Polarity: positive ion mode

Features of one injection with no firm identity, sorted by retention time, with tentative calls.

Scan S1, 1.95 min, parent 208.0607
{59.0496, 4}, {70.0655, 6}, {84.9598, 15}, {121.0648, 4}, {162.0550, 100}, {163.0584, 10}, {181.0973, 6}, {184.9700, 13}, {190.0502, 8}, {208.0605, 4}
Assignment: Likely formula C10H9NO4 ([M+H]+, ion C10H10NO4+). Confidence 0.88.
Assigned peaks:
- 121.0648 C8H9O+ (loss of C2HNO3)
- 162.0550 C9H8NO2+ (loss of CH2O2)
- 190.0502 C10H8NO3+ (loss of H2O)
- 208.0605 C10H10NO4+ (precursor)

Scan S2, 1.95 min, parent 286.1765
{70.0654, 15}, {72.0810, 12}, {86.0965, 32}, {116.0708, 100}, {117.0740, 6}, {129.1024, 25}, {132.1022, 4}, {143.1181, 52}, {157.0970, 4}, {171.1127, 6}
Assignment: [M+H]+ of C13H23N3O4; a weak lead is Gly-Ile-Pro, CCC(C)C(NC(=O)CN)C(=O)N1CCCC1C(=O)O or something close to it. Class: Carboxylic acids and derivatives. Confidence 0.51.
Assigned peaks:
- 70.0654 C4H8N+
- 72.0810 C4H10N+
- 86.0965 C5H12N+
- 116.0708 C5H10NO2+
- 129.1024 C6H13N2O+
- 143.1181 C7H15N2O+
- 171.1127 C8H15N2O2+
Chance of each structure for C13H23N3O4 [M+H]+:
- Gly-Ile-Pro, CCC(C)C(NC(=O)CN)C(=O)N1CCCC1C(=O)O: 0.51
- Gly-Leu-Pro, CC(C)CC(NC(=O)CN)C(=O)N1CCCC1C(=O)O: 0.07
- something else: 0.42

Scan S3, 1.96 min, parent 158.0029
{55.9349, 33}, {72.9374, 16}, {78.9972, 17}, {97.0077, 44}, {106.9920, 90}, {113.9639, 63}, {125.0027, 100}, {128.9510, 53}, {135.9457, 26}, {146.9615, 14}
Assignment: Probably not a sample metabolite as such: iron adduct ion, FeC5H10O2+. This scan alone may not settle the call. Confidence 0.95.

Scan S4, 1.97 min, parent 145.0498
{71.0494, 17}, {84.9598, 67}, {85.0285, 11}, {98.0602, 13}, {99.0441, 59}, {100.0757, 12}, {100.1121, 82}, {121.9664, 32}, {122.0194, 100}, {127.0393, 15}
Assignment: Ion formula C6H9O4+; adduct and structure open. Much of the strong signal is not assigned to this ion.

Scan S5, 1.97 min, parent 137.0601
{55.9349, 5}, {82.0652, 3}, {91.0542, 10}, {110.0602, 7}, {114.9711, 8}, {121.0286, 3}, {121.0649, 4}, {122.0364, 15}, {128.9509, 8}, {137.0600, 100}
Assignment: Ion formula C8H9O2+; adduct and structure open.

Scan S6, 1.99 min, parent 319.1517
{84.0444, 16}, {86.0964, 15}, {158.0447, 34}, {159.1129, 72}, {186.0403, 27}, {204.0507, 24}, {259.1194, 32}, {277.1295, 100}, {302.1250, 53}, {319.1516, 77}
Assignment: Tentative composition C14H19N6O3+. This scan alone may not settle the call. Confidence 0.75.
Assigned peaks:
- 84.0444 C4H6NO+
- 86.0964 C5H12N+
- 159.1129 C7H15N2O2+
- 259.1194 C13H15N4O2+ (loss of CH4N2O)
- 277.1295 C13H17N4O3+ (loss of CH2N2)
- 302.1250 C14H16N5O3+ (loss of NH3)
- 319.1516 C14H19N6O3+ (precursor)

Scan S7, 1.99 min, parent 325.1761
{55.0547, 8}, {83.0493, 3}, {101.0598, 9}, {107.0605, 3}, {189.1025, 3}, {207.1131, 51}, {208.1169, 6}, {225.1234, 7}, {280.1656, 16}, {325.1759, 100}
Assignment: Tentative composition C16H25N2O5+. This scan alone may not settle the call. Confidence 0.82.
Assigned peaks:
- 55.0547 C4H7+
- 83.0493 C5H7O+
- 101.0598 C5H9O2+
- 107.0605 C6H7N2+
- 189.1025 C11H13N2O+
- 207.1131 C11H15N2O2+
- 225.1234 C11H17N2O3+
- 325.1759 C16H25N2O5+ (precursor)

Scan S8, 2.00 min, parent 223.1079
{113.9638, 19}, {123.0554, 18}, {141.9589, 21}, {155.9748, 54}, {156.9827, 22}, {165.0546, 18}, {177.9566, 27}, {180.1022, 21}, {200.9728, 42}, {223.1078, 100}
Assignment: Ion formula C11H15N2O3+; adduct and structure open. This scan alone may not settle the call. Much of the strong signal is not assigned to this ion.
